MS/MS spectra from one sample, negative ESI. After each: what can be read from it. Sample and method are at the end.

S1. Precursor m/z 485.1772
peak_mz=387.1663, ab=100, label=C18H27O9- (C3H2N2O2 lost)
peak_mz=388.1682, ab=22
Assignment: C21H29N2O11-; most likely C21H30N2O11 as [M-H]-. No structure assigned. This scan alone may not settle the call. Confidence 0.87.

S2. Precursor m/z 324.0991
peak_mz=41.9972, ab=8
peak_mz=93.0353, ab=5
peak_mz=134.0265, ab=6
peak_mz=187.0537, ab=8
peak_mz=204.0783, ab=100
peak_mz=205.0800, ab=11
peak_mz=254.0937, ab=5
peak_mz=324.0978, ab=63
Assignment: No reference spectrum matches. Candidate ion formulas, none certain: C17H14N3O4- (score 0.21, explains 47%). Collision energy 50.

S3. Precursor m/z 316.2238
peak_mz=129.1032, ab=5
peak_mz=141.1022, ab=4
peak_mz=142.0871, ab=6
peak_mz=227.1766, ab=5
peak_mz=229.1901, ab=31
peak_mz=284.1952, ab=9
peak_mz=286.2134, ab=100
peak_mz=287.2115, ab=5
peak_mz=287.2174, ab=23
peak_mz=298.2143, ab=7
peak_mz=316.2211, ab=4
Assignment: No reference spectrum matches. No confident formula. Mass differences fit CH2O to 286.2134. Low-mass fragments fit 142.0871 C7H12NO2-, 129.1032 C6H13N2O-. Collision energy 50.

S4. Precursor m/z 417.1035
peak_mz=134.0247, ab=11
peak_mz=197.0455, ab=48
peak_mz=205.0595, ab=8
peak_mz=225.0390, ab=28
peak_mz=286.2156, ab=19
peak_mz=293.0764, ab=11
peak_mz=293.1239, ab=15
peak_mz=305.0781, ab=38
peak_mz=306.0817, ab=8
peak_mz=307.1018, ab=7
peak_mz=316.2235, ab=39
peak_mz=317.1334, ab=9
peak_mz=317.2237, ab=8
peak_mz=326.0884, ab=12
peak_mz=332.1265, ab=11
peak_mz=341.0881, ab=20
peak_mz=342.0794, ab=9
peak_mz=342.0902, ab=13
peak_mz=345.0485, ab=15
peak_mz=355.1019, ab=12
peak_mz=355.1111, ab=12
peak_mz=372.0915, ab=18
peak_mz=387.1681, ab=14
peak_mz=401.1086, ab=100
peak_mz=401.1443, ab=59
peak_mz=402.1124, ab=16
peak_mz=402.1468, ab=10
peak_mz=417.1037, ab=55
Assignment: Ion formula C17H21O12-; adduct and structure open. This scan alone may not settle the call.

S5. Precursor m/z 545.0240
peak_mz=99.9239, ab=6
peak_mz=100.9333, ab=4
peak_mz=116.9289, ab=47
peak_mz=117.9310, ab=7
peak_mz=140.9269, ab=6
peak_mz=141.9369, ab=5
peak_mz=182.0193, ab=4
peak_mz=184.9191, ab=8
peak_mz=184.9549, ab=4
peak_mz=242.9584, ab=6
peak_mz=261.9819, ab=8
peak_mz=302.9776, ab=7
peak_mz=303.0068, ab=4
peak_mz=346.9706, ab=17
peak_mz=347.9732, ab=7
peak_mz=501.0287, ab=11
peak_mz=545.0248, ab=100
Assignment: Likely inorganic or metal-containing ion. Confidence 0.65. Collision energy 50.

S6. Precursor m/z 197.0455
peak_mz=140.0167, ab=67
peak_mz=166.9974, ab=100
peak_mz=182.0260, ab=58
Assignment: C9H9O5-; most likely C9H10O5 as [M-H]-. No structure assigned. Some main peaks are unassigned, so the spectrum may be mixed. Collision energy 50.

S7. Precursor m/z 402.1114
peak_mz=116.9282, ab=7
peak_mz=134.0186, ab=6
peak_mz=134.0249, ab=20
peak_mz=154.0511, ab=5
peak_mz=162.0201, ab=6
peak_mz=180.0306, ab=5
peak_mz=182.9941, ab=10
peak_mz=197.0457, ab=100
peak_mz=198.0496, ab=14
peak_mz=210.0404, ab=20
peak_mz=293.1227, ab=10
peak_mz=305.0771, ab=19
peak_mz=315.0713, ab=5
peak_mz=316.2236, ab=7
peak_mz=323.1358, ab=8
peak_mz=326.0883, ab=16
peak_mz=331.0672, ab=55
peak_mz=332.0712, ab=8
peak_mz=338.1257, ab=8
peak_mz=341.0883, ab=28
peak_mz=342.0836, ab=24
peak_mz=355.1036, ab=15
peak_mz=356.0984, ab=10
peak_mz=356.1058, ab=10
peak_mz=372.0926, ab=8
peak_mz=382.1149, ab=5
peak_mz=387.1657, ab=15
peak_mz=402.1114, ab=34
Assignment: Tentative composition C17H21O11-. What was isolated is the M+1 isotope of that ion. Confidence 0.83.

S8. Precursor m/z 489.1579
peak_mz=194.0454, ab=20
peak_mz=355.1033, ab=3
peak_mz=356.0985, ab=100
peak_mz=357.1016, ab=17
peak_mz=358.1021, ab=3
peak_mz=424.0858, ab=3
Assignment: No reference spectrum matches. Candidate ion formulas, none certain: C24H24F3N4O2S- (score 0.27, explains 100%).

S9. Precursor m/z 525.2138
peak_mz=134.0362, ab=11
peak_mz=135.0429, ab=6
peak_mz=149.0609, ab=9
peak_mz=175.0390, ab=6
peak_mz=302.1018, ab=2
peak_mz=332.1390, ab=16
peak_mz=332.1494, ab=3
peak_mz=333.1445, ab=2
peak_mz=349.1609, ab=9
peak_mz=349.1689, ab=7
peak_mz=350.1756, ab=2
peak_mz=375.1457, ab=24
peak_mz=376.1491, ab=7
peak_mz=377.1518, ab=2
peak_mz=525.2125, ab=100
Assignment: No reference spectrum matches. No confident formula. Collision energy 50.

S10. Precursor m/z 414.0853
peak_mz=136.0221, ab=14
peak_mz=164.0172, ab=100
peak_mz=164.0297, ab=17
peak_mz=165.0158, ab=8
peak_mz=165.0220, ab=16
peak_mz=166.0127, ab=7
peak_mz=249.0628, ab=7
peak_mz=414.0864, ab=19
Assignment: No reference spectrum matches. No confident formula. Collision energy 50.

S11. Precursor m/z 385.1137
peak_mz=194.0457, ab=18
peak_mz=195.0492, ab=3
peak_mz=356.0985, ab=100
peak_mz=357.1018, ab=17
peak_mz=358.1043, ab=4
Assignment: Ion formula C17H21O10-; adduct and structure open. This scan alone may not settle the call. Some main peaks are unassigned, so the spectrum may be mixed.

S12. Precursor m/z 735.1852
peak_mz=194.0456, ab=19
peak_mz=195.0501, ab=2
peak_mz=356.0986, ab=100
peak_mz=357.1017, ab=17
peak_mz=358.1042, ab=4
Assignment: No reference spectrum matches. Candidate ion formulas, none certain: C27H35N4O20- (score 0.13, explains 100%).

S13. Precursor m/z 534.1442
peak_mz=193.0504, ab=2
peak_mz=194.0458, ab=15, label=C9H8NO4-
peak_mz=195.0495, ab=2
peak_mz=356.0988, ab=100, label=C15H18NO9-
peak_mz=357.1021, ab=17
peak_mz=358.1036, ab=3
peak_mz=367.1028, ab=8, label=C17H19O9-
Assignment: C21H28NO15-; most likely C21H29NO15 as [M-H]-. No structure assigned. Class: Benzoxazines. This scan alone may not settle the call. Confidence 0.89.
Candidates for C21H29NO15 [M-H]-, with the chance of each: DIBOA dihexose, COc1ccc2c(c1)OC(OC1OC(CO)C(O)C(OC3OC(CO)C(O)C(O)C3O)C1O)C(=O)N2O 0.05; COc1ccc2c(c1)OC(OC1OC(COC3OC(CO)C(O)C(O)C3O)C(O)C(O)C1O)C(=O)N2O (in silico) 0.04; COc1ccc2c(c1)OC(OC1OC(CO)C(O)C(O)C1O)C(=O)N2OC1OC(CO)C(O)C(O)C1O 0.03; other 0.88

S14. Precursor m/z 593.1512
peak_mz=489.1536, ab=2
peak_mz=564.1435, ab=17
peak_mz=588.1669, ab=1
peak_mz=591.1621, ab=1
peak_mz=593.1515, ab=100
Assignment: Ion formula C27H29O15-; adduct and structure open. This scan alone may not settle the call.

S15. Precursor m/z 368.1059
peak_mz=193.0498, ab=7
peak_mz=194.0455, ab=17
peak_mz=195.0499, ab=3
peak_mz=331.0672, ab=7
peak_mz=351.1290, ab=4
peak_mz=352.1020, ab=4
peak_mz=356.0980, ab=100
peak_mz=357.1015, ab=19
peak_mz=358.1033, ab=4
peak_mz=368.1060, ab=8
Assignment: Tentative composition C17H19O9-. What was isolated is the M+1 isotope of that ion.

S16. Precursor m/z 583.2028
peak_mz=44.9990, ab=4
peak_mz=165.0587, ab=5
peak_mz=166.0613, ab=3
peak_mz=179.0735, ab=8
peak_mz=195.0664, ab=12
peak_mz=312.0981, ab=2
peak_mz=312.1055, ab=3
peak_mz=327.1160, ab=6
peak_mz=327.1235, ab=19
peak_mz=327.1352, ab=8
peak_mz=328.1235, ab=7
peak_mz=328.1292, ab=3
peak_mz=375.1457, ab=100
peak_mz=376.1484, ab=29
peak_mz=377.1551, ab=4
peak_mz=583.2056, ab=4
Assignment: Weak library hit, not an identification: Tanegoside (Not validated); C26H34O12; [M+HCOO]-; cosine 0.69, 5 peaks. No confident formula. Collision energy 50.

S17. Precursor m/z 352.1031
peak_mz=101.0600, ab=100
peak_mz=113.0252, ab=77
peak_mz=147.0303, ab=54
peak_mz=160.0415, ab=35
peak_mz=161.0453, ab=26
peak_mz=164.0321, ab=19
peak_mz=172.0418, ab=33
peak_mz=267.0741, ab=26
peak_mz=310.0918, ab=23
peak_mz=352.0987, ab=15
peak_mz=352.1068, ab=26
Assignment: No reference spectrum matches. No confident formula. Mass differences fit C2H2O to 310.0918. Low-mass fragments fit 161.0453 C6H9O5-, 147.0303 C5H7O5-. Collision energy 50.

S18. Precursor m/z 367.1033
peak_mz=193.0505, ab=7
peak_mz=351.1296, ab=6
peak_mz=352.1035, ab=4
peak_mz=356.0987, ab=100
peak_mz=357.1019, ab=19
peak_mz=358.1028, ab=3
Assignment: Ion formula C17H19O9-; adduct and structure open. This scan alone may not settle the call. Some main peaks are unassigned, so the spectrum may be mixed.

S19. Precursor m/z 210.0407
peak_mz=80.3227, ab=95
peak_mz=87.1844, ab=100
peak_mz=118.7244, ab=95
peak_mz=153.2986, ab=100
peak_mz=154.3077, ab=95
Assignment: Ion formula C9H8NO5-; adduct and structure open. This scan alone may not settle the call. Some main peaks are unassigned, so the spectrum may be mixed. Collision energy 50.
